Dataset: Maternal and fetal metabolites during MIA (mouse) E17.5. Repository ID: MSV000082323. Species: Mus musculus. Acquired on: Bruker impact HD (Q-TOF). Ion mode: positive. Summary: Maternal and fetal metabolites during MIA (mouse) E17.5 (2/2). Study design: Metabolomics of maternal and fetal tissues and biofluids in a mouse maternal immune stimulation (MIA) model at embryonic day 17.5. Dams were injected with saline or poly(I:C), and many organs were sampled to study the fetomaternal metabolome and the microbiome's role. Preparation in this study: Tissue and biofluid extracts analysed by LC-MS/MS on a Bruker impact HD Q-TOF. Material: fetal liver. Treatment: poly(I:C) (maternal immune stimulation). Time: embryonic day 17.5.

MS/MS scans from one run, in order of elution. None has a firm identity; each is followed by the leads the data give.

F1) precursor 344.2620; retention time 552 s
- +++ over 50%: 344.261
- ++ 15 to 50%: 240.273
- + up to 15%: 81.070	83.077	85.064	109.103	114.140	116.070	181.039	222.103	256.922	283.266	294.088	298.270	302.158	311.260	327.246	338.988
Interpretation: Low-mass fragments fit 116.070 C5H10NO2+, 81.070 C6H9+. No confident formula. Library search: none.

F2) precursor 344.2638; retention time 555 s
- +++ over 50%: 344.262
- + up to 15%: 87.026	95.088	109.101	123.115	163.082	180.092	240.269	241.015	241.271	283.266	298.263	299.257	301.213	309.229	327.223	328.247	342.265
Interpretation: Low-mass fragments fit 109.101 C8H13+. No confident formula. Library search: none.

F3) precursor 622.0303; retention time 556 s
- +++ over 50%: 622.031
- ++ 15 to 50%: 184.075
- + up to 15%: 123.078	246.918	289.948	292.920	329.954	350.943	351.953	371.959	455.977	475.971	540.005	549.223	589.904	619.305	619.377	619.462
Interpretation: Losses from the precursor: C6H10O4 to 475.971. No confident formula. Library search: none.

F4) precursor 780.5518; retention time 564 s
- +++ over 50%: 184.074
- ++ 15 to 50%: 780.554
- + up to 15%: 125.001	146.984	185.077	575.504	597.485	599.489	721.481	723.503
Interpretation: Ion formula probably C42H80NNaO8P+.
Peaks: 780.554: precursor; 146.984: C4H4O4P+

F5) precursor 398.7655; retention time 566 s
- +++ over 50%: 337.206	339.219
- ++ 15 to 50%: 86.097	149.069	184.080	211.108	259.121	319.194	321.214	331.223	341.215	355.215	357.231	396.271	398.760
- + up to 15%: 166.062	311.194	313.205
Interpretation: Low-mass fragments fit 86.097 C5H12N+. No confident formula. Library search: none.

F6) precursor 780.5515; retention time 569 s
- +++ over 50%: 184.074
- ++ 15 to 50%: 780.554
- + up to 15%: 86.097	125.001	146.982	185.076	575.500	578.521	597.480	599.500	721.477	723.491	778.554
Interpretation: Ion formula probably C42H80NNaO8P+.
Peaks: 780.554: precursor; 146.982: C2H5NaO4P+

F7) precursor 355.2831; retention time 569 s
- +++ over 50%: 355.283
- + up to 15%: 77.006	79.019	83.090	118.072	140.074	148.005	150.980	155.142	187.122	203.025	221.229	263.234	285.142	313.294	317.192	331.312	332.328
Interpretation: Ion formula probably C21H39O4+. A better scan would help confirm this.

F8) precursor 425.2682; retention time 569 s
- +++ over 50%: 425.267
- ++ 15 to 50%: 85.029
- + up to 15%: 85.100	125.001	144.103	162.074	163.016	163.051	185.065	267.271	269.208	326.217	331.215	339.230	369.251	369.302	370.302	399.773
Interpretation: Ion formula probably C25H38NaO4+. Another ion of the same compound would help confirm this.
Peaks: 425.267: precursor; 269.208: C14H30NaO3+ loss of C11H8O; 85.029: C4H5O2+

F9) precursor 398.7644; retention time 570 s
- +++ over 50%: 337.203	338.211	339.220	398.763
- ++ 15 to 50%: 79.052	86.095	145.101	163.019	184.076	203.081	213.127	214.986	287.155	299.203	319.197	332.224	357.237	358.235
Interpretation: Low-mass fragments fit 145.101 C11H13+. No confident formula. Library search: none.

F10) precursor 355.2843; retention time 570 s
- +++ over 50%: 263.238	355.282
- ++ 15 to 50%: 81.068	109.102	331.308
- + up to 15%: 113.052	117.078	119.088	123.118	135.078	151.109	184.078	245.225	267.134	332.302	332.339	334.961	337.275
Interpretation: A weak lead: MG 18:2, C21H38O4, [M+H]+.

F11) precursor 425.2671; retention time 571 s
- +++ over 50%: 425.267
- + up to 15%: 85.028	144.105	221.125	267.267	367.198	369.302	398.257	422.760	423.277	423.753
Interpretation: Ion formula probably C25H38NaO4+. Another ion of the same compound would help confirm this.

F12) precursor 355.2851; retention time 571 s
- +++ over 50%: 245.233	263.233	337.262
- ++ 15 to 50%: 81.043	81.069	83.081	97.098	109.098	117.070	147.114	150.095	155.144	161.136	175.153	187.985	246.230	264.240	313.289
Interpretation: Low-mass fragments fit 155.144 C10H19O+, 117.070 C9H9+. No confident formula. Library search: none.

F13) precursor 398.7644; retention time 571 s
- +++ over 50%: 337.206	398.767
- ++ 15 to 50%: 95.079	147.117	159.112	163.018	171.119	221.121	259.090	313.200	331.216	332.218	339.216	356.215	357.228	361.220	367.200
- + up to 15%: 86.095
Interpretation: Low-mass fragments fit 147.117 C11H15+. No confident formula. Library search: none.

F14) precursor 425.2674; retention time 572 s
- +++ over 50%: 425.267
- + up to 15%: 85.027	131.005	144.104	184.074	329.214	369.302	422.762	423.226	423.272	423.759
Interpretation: Ion formula probably C25H38NaO4+. Another ion of the same compound would help confirm this.

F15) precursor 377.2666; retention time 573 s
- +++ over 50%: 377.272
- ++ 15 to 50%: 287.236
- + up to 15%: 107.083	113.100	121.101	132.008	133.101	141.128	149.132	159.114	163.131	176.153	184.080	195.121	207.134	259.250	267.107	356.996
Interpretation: Low-mass fragments fit 133.101 C10H13+. No confident formula. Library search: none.
